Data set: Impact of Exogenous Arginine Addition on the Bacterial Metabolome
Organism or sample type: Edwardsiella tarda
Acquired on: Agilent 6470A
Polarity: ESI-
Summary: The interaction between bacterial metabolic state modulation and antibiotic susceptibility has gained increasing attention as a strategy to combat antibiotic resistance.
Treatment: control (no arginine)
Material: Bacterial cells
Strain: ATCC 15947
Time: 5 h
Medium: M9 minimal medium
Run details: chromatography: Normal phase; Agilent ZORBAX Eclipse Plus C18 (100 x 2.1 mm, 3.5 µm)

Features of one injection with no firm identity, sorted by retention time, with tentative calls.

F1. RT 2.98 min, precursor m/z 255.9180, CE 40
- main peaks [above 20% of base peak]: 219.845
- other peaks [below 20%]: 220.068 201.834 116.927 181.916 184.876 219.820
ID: Reads as inorganic or metal-containing ion. Estimated probability 0.80. The spectrum may be mixed.

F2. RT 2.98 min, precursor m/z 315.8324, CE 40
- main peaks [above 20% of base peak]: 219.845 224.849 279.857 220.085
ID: Reads as inorganic or metal-containing ion. Estimated probability 0.65.

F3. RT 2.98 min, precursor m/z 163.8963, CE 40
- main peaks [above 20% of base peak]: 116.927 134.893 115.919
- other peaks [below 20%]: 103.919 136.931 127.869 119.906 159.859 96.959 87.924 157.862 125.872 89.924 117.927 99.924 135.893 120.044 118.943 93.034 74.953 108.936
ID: Reads as inorganic or metal-containing ion. Estimated probability 0.80.

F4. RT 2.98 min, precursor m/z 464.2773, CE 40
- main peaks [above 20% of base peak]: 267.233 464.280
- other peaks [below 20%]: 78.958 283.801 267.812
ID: Likely the lipid LPE 17:1 (C22H44NO7P, [M-H]-). Estimated probability 0.86.
Assigned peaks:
464.280: precursor
267.233: C17H31O2-
78.958: O3P-

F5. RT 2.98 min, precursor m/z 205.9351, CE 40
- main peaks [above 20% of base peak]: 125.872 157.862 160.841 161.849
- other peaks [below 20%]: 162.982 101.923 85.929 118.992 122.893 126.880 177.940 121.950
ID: Reads as inorganic or metal-containing ion. Estimated probability 0.80. The spectrum may be mixed.

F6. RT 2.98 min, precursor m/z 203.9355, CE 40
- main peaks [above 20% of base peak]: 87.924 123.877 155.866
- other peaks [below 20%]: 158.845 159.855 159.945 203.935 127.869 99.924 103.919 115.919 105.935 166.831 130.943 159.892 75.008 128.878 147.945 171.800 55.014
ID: Reads as inorganic or metal-containing ion. Estimated probability 0.80.

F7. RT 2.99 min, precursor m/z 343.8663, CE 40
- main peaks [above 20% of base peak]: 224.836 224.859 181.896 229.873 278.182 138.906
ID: Reads as inorganic or metal-containing ion. Estimated probability 0.80. The spectrum may be mixed.

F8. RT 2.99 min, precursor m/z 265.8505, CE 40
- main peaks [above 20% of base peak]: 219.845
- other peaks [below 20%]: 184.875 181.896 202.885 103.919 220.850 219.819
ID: Reads as inorganic or metal-containing ion. Estimated probability 0.80.

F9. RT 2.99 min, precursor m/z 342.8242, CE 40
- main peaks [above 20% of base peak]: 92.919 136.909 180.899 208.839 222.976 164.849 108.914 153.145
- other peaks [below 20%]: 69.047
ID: Reads as inorganic or metal-containing ion. Estimated probability 0.80.

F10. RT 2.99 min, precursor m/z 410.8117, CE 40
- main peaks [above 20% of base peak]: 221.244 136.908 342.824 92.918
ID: Reads as inorganic or metal-containing ion. Estimated probability 0.65.

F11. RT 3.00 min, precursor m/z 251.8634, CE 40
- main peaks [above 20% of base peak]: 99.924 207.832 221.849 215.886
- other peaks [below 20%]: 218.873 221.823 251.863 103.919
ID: Reads as inorganic or metal-containing ion. Estimated probability 0.80. The spectrum may be mixed.

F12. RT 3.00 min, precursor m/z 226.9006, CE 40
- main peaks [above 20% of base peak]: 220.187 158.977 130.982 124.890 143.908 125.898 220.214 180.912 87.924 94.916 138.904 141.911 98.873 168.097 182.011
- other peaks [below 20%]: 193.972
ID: Reads as inorganic or metal-containing ion. Estimated probability 0.80. The spectrum may be mixed.

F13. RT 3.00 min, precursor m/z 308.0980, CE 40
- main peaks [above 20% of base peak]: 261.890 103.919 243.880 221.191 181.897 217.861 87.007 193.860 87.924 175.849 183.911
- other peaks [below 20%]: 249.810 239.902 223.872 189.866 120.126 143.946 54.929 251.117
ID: Best ion formula, uncertain: C11H18NO9-. This spectrum alone may not be enough to confirm it. Much of the strong signal is not assigned to this ion. The spectrum may be mixed.

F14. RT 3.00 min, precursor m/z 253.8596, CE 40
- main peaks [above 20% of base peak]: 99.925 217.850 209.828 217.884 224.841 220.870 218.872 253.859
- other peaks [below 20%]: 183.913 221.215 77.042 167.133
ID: Reads as inorganic or metal-containing ion. Estimated probability 0.80. The spectrum may be mixed.

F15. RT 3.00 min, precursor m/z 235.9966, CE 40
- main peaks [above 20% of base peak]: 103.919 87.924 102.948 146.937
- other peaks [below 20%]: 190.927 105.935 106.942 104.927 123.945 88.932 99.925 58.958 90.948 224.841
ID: Reads as inorganic or metal-containing ion. Estimated probability 0.80. The spectrum may be mixed.

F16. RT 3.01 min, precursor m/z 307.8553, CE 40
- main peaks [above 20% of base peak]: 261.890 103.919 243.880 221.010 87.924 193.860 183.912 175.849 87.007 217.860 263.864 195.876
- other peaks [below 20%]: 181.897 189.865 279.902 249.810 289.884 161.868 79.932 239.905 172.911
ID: Reads as inorganic or metal-containing ion. Estimated probability 0.80.
